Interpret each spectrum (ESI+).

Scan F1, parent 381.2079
1) 85.1005 [46] (C6H13+)
2) 184.9605 [44]
3) 187.0361 [47]
4) 245.0835 [90]
5) 257.0800 [281] (C15H13O4+)
6) 271.1009 [75]
7) 313.0953 [54]
8) 313.1443 [999] (C19H21O4+)
9) 314.1491 [99]
10) 381.2096 [123] (C24H29O4+ precursor)
Result: Ion C24H29O4+, likely [M+H]+ of C24H28O4; structure open. A better scan would help confirm this. RT = 9.3 min.
Chance of each structure for C24H28O4 [M+H]+: Ponfolin, C=CC(C)(C)Oc1c2c(c(C(C)(C)C=C)c3oc(=O)ccc13)OC(C)(C)C=C2 39%; Clausarin, C=CC(C)(C)c1cc2c(O)c3c(c(C(C)(C)C=C)c2oc1=O)OC(C)(C)C=C3 5%; something else 56%

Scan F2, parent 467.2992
1) 136.0512 [20]
2) 227.0639 [35]
3) 227.0911 [164] (C11H15O5+)
4) 241.2164 [128] (C15H29O2+)
5) 331.2213 [29] (C19H32NaO3+)
6) 331.9326 [21]
7) 464.3036 [24]
8) 465.2377 [39]
9) 465.3063 [20]
10) 467.2982 [999] (C24H44NaO7+ precursor)
Result: Tentative composition C24H44NaO7+. This ion alone may not settle the call. RT = 9.3 min

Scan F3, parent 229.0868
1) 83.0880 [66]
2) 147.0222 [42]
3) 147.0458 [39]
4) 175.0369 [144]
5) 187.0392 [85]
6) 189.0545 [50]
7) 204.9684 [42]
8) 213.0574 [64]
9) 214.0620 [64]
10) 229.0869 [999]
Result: Tentative composition C14H13O3+. RT = 9.4 min

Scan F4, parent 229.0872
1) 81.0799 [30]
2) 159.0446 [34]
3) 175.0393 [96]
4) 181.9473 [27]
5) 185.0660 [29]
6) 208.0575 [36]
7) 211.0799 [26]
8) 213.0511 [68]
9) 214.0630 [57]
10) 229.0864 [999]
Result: Tentative composition C14H13O3+. RT = 9.4 min

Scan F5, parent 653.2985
1) 461.2323 [67]
2) 475.2178 [47]
3) 476.2277 [63]
4) 534.2152 [54] (C36H28N3O2+)
5) 547.2344 [133] (C33H31N4O4+)
6) 548.2344 [95] (C30H34N3O7+)
7) 607.2491 [999] (C35H35N4O6+)
8) 608.2594 [346]
9) 609.2596 [80] (C36H37N2O7+)
10) 653.3000 [118] (C37H41N4O7+ precursor)
Result: Ion C37H41N4O7+, likely [M+H]+ of C37H40N4O7; structure open. RT = 9.5 min

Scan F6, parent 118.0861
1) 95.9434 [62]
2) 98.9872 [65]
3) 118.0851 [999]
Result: Tentative composition C5H12NO2+. RT = 9.5 min

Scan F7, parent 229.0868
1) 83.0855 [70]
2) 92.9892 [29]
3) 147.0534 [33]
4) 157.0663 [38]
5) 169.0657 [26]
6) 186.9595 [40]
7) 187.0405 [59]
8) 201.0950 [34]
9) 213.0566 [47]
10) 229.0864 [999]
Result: Tentative composition C14H13O3+. RT = 9.5 min

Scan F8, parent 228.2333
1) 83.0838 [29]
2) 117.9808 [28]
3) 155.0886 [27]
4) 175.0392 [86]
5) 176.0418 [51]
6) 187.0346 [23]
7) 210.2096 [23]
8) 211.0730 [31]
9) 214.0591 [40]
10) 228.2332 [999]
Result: Tentative composition C14H30NO+. A better scan would help confirm this. RT = 9.5 min

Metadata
Source: Citrus sinensis
Instrument: maXis 4G
Preparation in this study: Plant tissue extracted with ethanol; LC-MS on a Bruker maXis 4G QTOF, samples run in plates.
Strain: Hamlin
Material: Leaf
Genotype: rootstock: Swingle
Hlb disease rating: 1
Dataset: UCR citrus Valencia Citron 2D leaf mapping
Repository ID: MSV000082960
